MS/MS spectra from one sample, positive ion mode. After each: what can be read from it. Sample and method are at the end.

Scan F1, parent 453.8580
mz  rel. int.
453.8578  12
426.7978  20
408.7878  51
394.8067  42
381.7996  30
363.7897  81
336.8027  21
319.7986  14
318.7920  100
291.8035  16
Likely inorganic or metal-containing ion. Estimated probability 0.80. The spectrum may be mixed. RT 24.6 min. Energy setting: 21.

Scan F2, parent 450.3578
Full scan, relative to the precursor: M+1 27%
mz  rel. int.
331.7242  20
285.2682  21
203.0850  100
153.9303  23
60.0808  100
Tentative composition C27H48NO4+. RT 24.6 min. Energy setting: 21.

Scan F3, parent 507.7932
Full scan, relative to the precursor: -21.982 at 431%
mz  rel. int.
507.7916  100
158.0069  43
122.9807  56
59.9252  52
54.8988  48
Likely inorganic or metal-containing ion. Estimated probability 0.65. RT 24.6 min. Energy setting: 21.

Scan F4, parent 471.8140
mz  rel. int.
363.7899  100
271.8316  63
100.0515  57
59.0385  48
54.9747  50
Likely inorganic or metal-containing ion. Estimated probability 0.65. The spectrum may be mixed. RT 24.6 min. Energy setting: 21.

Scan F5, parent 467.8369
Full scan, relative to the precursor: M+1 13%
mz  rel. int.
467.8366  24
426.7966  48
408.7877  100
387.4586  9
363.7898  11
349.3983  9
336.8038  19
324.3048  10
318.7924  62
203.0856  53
Likely inorganic or metal-containing ion. Estimated probability 0.80. RT 24.6 min. Energy setting: 21.

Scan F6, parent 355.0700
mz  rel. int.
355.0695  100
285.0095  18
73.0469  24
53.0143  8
Likely siloxane background ion. This scan alone may not settle the call. Estimated probability 0.93. RT 24.6 min. Energy setting: 21.

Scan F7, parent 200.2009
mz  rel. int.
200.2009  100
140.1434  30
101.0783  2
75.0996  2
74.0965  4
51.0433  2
Ion C12H26NO+, likely [M+H]+ of C12H25NO; structure open. Estimated probability 0.81. RT 24.6 min. Energy setting: 21.
Annotated peaks: m/z 74.0965 C4H12N+ | m/z 140.1434 C9H18N+ (loss of C3H8O) | m/z 200.2009 precursor

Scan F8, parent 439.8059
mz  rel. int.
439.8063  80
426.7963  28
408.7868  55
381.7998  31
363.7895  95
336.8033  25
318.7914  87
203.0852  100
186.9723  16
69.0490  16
Likely inorganic or metal-containing ion. Estimated probability 0.80. RT 24.6 min. Energy setting: 21.

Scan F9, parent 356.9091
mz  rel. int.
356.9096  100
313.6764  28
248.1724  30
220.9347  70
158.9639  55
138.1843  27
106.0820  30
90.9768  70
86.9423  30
Likely inorganic or metal-containing ion. Estimated probability 0.80. RT 24.6 min. Energy setting: 21.

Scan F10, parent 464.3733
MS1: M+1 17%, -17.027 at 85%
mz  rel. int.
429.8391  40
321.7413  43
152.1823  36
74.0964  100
Tentative composition C28H50NO4+. This scan alone may not settle the call. Some main peaks are unassigned, so the spectrum may be mixed. RT 24.6 min. Energy setting: 21.

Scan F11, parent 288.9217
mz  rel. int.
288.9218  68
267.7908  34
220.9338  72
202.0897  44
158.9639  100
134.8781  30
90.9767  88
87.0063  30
Likely inorganic or metal-containing ion. This scan alone may not settle the call. Estimated probability 0.78. RT 24.6 min. Energy setting: 21.

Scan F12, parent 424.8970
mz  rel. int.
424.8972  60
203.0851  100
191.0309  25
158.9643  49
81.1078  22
Likely inorganic or metal-containing ion. This scan alone may not settle the call. Estimated probability 0.78. RT 24.6 min. Energy setting: 21.

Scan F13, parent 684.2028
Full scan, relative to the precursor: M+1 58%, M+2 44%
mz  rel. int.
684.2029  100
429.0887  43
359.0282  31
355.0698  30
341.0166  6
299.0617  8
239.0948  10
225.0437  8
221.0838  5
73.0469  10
Likely siloxane background ion. Estimated probability 0.95. RT 24.6 min. Energy setting: 21.

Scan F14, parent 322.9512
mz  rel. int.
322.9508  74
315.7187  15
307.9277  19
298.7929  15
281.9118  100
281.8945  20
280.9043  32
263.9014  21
Likely inorganic or metal-containing ion. Estimated probability 0.65. RT 24.6 min. Energy setting: 21.

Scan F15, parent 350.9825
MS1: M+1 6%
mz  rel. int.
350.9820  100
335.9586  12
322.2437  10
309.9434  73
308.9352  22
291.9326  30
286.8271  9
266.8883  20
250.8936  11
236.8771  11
Likely inorganic or metal-containing ion. Estimated probability 0.80. RT 24.6 min. Energy setting: 21.

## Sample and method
Organism or sample type: Homo sapiens; human cytomegalovirus
Acquired on: Thermo Orbitrap Exploris 240
Preparation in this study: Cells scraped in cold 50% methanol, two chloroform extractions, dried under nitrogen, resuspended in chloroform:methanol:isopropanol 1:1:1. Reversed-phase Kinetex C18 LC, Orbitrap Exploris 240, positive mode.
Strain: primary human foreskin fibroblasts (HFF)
Material: cultured primary fibroblast cells
Time: 72 hours post infection
Method: positive mode, reversed phase C18
Treatment: HCMV infection with vehicle (water)
Project: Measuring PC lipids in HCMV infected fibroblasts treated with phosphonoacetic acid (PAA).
